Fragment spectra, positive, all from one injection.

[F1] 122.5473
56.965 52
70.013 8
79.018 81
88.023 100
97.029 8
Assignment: Formula: undetermined. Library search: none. RT 479 s.

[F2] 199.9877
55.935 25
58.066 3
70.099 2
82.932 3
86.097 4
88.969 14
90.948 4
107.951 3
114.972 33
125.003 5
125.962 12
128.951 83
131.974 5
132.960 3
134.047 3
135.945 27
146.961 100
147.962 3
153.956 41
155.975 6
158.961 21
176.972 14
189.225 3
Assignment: Likely inorganic or metal-containing ion. RT 479 s.

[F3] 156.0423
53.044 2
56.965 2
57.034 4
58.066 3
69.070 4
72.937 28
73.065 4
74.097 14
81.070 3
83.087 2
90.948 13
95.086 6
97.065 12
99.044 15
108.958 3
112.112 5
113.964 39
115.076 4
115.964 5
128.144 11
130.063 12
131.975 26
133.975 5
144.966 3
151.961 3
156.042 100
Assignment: Formula: undetermined. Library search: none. RT 481 s.

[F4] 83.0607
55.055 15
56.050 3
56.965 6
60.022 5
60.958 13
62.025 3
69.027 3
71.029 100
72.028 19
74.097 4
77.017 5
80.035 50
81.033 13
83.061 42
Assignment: Ion C4H7N2+, likely [M+H]+ of C4H6N2; structure open. Some main peaks are unassigned, so the spectrum may be mixed. RT 481 s.

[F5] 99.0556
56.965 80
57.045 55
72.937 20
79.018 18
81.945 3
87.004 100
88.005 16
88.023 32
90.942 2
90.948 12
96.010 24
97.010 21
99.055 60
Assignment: Precursor loses C2H2O to 57.045. Formula: undetermined. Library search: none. RT 481 s.

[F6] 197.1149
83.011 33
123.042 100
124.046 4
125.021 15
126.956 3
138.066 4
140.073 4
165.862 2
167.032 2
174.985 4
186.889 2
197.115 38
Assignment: Candidate ion formulas, none certain: C9H18NaO3+, score 0.11. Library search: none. RT 481 s.

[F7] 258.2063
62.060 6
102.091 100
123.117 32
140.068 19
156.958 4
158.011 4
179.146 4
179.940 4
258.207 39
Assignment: Ion C14H28NO3+, likely [M+H]+ of C14H27NO3; structure open. RT 482 s.
Possible structures for C14H27NO3 [M+H]+ (probability): CCC(=O)OC1CC(C)(C)N(CCO)C(C)(C)C1 (in silico) (0.06) | CCOC(=O)C1CC(C)(C)N(CCO)C(C)(C)C1 (0.06) | not listed (0.88)
Assigned peaks: 258.207 C14H28NO3+ precursor | 123.117 C9H15+ | 102.091 C5H12NO+ | 62.060 C2H8NO+

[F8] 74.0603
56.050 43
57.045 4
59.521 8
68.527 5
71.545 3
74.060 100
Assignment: Ion C3H8NO+, likely [M+H]+ of C3H7NO; structure open. RT 482 s.
Possible structures for C3H7NO [M+H]+ (probability): Aminoacetone, CC(=O)CN (0.24) | Acetone oxime, CC(C)=NO (0.06) | N-Methylacetamide, CNC(C)=O (0.03) | 3-Aminopropanal, NCCC=O (0.03) | not listed (0.64)
Assigned peaks: 74.060 C3H8NO+ precursor | 56.050 C3H6N+ (loss of H2O)

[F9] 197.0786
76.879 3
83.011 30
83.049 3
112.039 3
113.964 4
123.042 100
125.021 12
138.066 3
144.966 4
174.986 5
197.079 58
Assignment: Best ion formula, uncertain: C8H14NaO4+. RT 482 s.
Assigned peaks: 197.079 C8H14NaO4+ precursor | 125.021 C4H6NaO3+ (loss of C4H8O) | 123.042 C5H8NaO2+ (loss of C3H6O2) | 83.011 C2H4NaO2+

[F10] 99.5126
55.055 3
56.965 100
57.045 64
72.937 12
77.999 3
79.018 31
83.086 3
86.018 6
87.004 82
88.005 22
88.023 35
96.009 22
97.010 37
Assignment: Formula: undetermined. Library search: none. RT 483 s.

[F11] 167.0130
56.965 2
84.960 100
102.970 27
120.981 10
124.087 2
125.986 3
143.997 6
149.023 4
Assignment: Likely inorganic or metal-containing ion. RT 485 s.

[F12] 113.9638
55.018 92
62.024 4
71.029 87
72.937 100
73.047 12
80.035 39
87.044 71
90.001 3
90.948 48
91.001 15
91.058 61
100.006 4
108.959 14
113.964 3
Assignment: Reads as iron adduct ion (FeC2H4NO+). A better scan would help confirm this. RT 489 s.

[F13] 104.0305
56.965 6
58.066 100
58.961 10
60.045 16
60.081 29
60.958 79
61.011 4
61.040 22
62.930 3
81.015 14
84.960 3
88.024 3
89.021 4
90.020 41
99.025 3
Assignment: Formula: undetermined. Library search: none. RT 494 s.

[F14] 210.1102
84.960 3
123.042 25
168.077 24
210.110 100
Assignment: Ion C9H17NNaO3+, likely [M+Na]+ of C9H17NO3; structure open. RT 495 s.

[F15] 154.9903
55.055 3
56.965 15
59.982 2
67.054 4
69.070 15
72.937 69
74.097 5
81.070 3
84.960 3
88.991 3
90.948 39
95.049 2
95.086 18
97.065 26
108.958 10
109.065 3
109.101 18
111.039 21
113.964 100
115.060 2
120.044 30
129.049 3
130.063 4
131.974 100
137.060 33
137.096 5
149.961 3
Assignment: Likely inorganic or metal-containing ion. RT 496 s.

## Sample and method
Sample metadata: run type: pooled QC; method: positive mode, data-dependent MS2, Q Exactive
Dataset: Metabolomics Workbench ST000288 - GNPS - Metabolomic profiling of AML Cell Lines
Tags: Metabolomics Workbench, ST000288, In vitro study
